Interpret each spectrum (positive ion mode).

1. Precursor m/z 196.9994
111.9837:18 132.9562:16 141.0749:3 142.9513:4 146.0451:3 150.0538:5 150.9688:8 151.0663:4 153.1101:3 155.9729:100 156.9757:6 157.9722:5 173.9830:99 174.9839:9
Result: Reads as inorganic or metal-containing ion. Retention time: 170 s.

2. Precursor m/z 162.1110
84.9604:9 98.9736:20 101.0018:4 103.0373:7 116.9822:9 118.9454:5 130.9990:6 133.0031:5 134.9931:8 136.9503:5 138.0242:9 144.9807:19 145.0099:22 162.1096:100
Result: Reads as inorganic or metal-containing ion. Retention time: 157 s.

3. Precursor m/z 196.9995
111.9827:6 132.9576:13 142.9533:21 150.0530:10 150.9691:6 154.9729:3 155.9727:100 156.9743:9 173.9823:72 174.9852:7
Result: Reads as inorganic or metal-containing ion. Retention time: 168 s.

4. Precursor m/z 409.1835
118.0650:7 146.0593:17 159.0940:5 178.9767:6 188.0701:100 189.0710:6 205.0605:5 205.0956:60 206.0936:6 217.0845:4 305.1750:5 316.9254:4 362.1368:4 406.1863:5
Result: Fragment formulas: 205.0956 C11H13N2O2+, 188.0701 C11H10NO2+, 146.0593 C9H8NO+, 118.0650 C8H8N+. Tentative composition C22H25N4O4+. Retention time: 166 s.

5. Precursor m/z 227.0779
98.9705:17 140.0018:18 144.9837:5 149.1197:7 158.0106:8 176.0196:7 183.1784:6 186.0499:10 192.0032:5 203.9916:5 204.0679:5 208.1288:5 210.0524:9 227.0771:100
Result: The ion is C11H12N2NaO2+. Another ion of the same compound would help confirm this. Retention time: 170 s.

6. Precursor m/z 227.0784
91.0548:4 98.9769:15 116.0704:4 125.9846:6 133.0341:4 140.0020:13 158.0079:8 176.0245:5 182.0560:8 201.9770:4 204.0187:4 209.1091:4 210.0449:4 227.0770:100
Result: Precursor loses CH3NO to 182.0560. The ion is C11H12N2NaO2+. Another ion of the same compound would help confirm this. Retention time: 172 s.

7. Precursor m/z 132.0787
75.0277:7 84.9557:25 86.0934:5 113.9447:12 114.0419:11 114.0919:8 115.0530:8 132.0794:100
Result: Precursor loses NH3 to 115.0530. Retention time: 165 s.

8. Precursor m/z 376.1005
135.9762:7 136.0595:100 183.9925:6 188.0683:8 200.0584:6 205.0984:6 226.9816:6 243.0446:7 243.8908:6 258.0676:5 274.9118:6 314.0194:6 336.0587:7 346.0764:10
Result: Likely formula C12H18N5O7P ([M+H]+, ion C12H19N5O7P+). A better scan would help confirm this. Retention time: 162 s.
Chance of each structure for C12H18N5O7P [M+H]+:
- CCOP(=O)(O)OCC1OC(n2cnc3c(N)ncnc32)C(O)C1O: 0.21
- none of these: 0.79

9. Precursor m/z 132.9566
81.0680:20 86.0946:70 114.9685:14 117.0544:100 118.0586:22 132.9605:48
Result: No confident match or formula. Retention time: 172 s.

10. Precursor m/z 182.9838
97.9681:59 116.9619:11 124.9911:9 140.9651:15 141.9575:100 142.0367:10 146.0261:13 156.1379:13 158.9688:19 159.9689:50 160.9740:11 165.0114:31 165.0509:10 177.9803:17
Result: Reads as inorganic or metal-containing ion. A better scan would help confirm this. Retention time: 169 s.

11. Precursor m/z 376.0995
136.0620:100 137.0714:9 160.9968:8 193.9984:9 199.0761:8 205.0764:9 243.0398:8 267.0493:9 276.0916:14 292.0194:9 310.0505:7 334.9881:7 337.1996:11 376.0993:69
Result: Likely formula C12H18N5O7P ([M+H]+, ion C12H19N5O7P+). A better scan would help confirm this. Retention time: 157 s.
Chance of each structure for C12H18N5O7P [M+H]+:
- CCOP(=O)(O)OCC1OC(n2cnc3c(N)ncnc32)C(O)C1O: 0.19
- none of these: 0.81

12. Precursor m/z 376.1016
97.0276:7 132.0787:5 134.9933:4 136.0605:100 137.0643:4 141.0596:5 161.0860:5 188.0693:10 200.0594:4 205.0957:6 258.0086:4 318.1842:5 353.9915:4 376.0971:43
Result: Likely formula C12H18N5O7P ([M+H]+, ion C12H19N5O7P+). A better scan would help confirm this. Retention time: 169 s.
Chance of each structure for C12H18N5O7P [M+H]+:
- CCOP(=O)(O)OCC1OC(n2cnc3c(N)ncnc32)C(O)C1O: 0.21
- none of these: 0.79

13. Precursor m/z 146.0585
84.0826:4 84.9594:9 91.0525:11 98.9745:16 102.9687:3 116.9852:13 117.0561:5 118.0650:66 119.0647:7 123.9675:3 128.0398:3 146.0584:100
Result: Tentative composition C9H8NO+. A better scan would help confirm this. Retention time: 170 s.

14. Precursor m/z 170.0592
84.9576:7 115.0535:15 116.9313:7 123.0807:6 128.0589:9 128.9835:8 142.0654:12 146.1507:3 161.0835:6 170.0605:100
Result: Assigned ions: 142.0654 C10H8N+, 115.0535 C9H7+. The ion is C11H8NO+. Retention time: 169 s.

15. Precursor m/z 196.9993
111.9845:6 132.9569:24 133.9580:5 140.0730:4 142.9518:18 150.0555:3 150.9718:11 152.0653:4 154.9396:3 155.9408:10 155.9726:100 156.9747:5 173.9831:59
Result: Reads as inorganic or metal-containing ion. Retention time: 167 s.

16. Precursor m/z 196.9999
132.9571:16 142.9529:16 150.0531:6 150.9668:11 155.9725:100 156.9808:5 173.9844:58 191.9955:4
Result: Reads as inorganic or metal-containing ion. Retention time: 169 s.

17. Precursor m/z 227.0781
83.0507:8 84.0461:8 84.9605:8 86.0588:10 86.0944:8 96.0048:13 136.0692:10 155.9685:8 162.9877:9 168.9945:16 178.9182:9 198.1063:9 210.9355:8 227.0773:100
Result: The ion is C11H12N2NaO2+. Another ion of the same compound would help confirm this. Retention time: 165 s.

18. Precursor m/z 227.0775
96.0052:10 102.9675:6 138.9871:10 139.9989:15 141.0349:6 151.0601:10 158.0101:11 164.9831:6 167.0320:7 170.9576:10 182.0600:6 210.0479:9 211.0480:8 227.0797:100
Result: The ion is C11H12N2NaO2+. Another ion of the same compound would help confirm this. Retention time: 164 s.

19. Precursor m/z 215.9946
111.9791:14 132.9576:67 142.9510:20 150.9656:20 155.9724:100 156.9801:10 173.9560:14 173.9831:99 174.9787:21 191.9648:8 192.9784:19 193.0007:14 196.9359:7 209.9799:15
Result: Reads as inorganic or metal-containing ion. Retention time: 164 s.

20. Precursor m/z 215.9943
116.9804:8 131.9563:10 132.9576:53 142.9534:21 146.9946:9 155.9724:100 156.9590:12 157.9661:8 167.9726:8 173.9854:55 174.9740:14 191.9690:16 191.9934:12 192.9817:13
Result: Reads as inorganic or metal-containing ion. Retention time: 163 s.

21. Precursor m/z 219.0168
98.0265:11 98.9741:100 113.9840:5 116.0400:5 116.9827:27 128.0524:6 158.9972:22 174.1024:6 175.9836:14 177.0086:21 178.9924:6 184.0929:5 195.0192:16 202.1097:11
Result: Reads as metal adduct ion. Retention time: 162 s.

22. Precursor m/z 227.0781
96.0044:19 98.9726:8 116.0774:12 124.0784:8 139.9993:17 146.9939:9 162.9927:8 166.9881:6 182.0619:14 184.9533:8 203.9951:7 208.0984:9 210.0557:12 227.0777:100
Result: The ion is C11H12N2NaO2+. Another ion of the same compound would help confirm this. Retention time: 163 s.

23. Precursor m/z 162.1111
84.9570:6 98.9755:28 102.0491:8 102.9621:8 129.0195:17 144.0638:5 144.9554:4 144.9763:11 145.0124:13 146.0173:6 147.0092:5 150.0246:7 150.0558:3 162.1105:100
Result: Tentative composition C7H16NO3+. A better scan would help confirm this. Retention time: 168 s.

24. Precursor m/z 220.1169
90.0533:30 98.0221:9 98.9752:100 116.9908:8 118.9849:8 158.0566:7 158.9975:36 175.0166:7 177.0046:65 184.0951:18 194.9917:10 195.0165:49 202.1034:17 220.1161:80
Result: Precursor loses 2 H2O to 184.0951. Fragment formulas: 184.0951 C9H14NO3+, 90.0533 C3H8NO2+. The ion is C9H18NO5+. Much of the strong signal is not assigned to this ion. Retention time: 162 s.

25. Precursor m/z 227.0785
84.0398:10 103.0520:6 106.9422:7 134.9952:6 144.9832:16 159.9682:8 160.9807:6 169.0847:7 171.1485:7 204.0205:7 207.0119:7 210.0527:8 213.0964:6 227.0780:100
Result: Precursor loses NH3 to 210.0527. The ion is C11H12N2NaO2+. Another ion of the same compound would help confirm this. Retention time: 167 s.

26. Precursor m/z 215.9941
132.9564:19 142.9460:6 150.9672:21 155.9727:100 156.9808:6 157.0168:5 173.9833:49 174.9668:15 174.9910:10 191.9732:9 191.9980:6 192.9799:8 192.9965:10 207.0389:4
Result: Reads as inorganic or metal-containing ion. Retention time: 166 s.

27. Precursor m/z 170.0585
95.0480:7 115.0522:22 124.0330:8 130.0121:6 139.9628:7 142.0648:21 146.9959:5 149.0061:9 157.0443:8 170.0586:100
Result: Fragments: 142.0648 C10H8N+, 115.0522 C9H7+. Tentative composition C11H8NO+. Retention time: 170 s.

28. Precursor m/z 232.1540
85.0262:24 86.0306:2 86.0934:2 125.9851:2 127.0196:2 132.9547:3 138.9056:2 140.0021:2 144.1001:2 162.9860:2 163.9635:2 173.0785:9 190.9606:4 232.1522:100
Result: Main product ions: 173.0785 C8H13O4+, 144.1001 C7H14NO2+. The ion is C11H22NO4+. Retention time: 159 s.

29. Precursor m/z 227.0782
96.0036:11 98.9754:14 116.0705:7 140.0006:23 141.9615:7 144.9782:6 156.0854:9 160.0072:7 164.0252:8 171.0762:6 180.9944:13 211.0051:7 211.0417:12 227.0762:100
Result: The ion is C11H12N2NaO2+. Another ion of the same compound would help confirm this. Retention time: 166 s.

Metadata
Source: Mus musculus
Mass spectrometer: maXis
Preparation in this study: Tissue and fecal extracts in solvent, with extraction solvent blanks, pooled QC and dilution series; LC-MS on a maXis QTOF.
Project: CalTech murine model autism study
